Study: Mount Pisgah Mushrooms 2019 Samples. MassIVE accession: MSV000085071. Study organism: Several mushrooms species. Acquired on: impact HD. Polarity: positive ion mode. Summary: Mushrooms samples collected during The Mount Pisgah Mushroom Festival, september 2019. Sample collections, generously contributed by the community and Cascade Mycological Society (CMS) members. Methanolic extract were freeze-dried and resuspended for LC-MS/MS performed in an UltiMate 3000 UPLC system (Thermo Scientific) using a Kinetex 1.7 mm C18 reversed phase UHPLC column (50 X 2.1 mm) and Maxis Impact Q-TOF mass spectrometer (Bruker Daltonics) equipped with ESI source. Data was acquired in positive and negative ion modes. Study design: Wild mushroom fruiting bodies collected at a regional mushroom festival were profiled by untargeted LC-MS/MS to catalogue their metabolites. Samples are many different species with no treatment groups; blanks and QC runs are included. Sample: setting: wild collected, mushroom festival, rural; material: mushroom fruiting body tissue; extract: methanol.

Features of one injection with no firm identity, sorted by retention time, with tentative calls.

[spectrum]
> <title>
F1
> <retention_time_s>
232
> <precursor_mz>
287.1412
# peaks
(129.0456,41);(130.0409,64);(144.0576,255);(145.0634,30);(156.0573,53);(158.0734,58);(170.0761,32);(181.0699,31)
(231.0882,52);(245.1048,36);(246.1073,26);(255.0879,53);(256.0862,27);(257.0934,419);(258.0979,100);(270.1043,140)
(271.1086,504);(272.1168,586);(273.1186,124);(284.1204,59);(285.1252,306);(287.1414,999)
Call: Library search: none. Formula candidates: C14H24O4P+ (score 0.53, explains 63%). Top candidate: [M+H]+ of C14H23O4P. Under C14H24O4P+: main product ions: 271.1086 C13H20O4P+, 257.0934 C12H18O4P+.

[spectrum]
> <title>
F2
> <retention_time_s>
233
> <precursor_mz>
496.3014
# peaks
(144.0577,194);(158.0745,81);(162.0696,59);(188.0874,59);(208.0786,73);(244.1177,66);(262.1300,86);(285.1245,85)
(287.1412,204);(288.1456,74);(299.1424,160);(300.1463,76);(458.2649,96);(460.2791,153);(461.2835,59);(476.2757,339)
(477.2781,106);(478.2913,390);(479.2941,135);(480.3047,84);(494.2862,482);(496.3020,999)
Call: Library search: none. Formula: undetermined. Mass differences fit H2O to 478.2913, 2 H2O to 460.2791.

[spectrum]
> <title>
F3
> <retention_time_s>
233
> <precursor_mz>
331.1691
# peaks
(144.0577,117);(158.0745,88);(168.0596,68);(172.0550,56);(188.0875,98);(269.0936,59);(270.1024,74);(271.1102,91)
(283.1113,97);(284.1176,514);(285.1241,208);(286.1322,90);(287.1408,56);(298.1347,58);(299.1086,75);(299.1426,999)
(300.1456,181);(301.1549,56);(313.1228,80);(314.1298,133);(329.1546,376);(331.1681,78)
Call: Tentative composition C23H23O2+.

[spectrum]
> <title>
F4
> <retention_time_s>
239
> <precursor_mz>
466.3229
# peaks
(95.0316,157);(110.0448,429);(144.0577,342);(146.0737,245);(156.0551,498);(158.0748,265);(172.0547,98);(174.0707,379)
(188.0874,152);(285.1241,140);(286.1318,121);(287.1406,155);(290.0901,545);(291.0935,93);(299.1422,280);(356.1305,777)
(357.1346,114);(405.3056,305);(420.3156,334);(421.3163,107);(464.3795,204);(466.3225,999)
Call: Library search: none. Formula: undetermined. Mass differences fit CH2O2 to 420.3156. By mass alone: 156.0551 C9H6N3+.

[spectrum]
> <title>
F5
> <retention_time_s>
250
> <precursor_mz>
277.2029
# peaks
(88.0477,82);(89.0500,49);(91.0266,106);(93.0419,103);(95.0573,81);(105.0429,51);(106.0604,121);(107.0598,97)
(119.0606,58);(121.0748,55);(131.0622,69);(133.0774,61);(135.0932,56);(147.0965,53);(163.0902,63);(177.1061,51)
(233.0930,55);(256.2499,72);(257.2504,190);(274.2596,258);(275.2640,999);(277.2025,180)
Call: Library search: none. Formula: undetermined. By mass alone: 119.0606 C7H7N2+, 107.0598 C6H7N2+.

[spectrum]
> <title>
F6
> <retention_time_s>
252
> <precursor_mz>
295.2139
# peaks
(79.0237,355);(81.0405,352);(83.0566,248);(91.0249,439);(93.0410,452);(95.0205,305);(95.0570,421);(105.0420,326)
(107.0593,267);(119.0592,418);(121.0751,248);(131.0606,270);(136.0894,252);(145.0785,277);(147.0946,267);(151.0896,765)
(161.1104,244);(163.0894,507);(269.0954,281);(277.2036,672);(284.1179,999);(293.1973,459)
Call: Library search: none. Formula: undetermined. Mass differences fit H2O to 277.2036. By mass alone: 131.0606 C8H7N2+.

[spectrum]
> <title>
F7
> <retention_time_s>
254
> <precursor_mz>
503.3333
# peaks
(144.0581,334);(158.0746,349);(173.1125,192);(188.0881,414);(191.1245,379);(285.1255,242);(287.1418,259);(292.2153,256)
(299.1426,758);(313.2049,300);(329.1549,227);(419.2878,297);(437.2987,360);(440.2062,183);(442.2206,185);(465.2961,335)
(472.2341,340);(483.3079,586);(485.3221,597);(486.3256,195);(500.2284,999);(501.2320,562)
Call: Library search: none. Formula: undetermined. Mass differences fit H2O to 485.3221.

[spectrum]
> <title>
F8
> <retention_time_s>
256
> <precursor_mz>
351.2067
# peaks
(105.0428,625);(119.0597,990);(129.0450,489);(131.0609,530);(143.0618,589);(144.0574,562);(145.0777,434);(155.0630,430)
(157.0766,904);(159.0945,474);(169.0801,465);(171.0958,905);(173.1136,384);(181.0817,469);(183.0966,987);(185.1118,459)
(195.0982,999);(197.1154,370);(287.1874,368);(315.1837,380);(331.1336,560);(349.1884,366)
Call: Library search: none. Formula: undetermined. Mass differences fit 2 H2O to 315.1837. By mass alone: 129.0450 C8H5N2+, 119.0597 C7H7N2+.

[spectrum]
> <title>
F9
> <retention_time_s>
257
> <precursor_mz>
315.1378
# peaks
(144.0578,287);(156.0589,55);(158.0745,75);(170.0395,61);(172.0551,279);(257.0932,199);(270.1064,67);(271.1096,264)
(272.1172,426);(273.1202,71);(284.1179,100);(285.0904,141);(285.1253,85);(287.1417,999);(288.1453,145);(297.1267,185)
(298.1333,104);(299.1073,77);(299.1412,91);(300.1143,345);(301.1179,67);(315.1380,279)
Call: Reads as metal adduct ion.

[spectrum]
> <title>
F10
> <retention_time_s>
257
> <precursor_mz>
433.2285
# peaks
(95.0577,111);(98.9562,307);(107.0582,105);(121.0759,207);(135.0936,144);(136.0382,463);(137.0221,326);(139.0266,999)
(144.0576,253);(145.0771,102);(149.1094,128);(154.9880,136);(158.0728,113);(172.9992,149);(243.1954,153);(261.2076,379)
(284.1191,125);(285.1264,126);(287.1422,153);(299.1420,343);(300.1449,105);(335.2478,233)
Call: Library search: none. Formula: undetermined. By mass alone: 121.0759 C7H9N2+.

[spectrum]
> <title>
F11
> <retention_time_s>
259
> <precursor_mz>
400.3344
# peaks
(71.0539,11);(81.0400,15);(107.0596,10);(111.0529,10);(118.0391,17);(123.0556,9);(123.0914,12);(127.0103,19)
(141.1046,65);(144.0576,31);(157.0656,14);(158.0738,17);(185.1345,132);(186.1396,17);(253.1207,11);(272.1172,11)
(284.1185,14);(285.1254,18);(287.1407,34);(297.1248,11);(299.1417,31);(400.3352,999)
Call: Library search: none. Formula: undetermined. By mass alone: 123.0914 C7H11N2+, 123.0556 C6H7N2O+, 118.0391 C6H4N3+, 107.0596 C6H7N2+.

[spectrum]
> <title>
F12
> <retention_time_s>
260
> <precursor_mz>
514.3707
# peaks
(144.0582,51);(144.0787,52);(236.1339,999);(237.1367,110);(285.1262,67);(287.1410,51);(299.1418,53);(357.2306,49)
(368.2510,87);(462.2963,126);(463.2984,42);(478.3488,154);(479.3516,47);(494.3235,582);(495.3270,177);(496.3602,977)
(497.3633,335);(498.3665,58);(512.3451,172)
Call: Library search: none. Formula: undetermined. Mass differences fit H2O to 496.3602, 2 H2O to 478.3488.

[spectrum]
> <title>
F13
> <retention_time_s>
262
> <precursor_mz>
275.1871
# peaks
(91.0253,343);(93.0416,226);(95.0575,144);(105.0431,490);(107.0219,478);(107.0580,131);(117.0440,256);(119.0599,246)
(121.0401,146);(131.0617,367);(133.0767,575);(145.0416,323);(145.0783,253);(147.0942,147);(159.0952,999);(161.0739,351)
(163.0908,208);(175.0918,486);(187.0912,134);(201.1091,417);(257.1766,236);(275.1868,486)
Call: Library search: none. Formula: undetermined. Mass differences fit H2O to 257.1766. By mass alone: 119.0599 C7H7N2+, 117.0440 C7H5N2+.

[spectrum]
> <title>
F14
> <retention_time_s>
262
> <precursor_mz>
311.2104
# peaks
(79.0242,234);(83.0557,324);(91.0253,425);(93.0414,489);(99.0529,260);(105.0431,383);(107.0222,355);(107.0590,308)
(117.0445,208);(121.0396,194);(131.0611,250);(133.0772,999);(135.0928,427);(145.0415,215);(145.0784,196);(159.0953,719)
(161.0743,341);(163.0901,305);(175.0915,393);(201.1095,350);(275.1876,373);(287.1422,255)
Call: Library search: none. Formula: undetermined. Mass differences fit 2 H2O to 275.1876. By mass alone: 117.0445 C7H5N2+.

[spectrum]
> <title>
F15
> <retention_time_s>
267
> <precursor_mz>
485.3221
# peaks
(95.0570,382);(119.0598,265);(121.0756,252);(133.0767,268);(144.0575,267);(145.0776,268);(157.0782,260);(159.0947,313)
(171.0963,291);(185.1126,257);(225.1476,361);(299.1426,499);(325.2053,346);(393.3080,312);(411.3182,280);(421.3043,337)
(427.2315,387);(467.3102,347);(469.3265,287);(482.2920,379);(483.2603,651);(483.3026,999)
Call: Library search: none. Formula: undetermined. Mass differences fit H2O to 467.3102, CH2O2 + H2O to 421.3043. By mass alone: 121.0756 C7H9N2+, 119.0598 C7H7N2+.
